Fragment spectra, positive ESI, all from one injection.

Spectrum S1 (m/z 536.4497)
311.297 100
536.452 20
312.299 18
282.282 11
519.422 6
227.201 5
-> Ion formula probably C29H62NO7+. This scan alone may not settle the call. Some main peaks are unassigned, so the spectrum may be mixed. Eluted at 8.6 min.

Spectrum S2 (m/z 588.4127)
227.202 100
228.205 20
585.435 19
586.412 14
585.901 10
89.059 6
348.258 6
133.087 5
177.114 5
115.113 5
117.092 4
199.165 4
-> Ion formula probably C31H58NO9+. This scan alone may not settle the call. Confidence 0.71. Eluted at 8.6 min.
Peak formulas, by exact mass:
  115.113 C7H15O+
  117.092 C6H13O2+
  227.202 C14H27O2+

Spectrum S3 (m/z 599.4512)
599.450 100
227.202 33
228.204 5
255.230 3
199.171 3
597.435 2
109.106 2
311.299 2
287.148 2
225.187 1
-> Ion formula probably C32H64NaO8+. Another ion of the same compound would help confirm this. Confidence 0.73. Eluted at 8.6 min.
Peak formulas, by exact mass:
  199.171 C12H23O2+
  225.187 C14H25O2+
  227.202 C14H27O2+
  287.148 C12H24NaO6+
  599.450 C32H64NaO8+ precursor

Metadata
Species: Homo sapiens
Mass spectrometer: maXis impact HD
Study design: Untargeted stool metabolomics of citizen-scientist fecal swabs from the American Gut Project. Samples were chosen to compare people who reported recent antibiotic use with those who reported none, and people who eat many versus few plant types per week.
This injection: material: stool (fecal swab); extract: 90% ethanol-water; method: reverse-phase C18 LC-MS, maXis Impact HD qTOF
Study: American Gut Phase 1 - Metabolomics
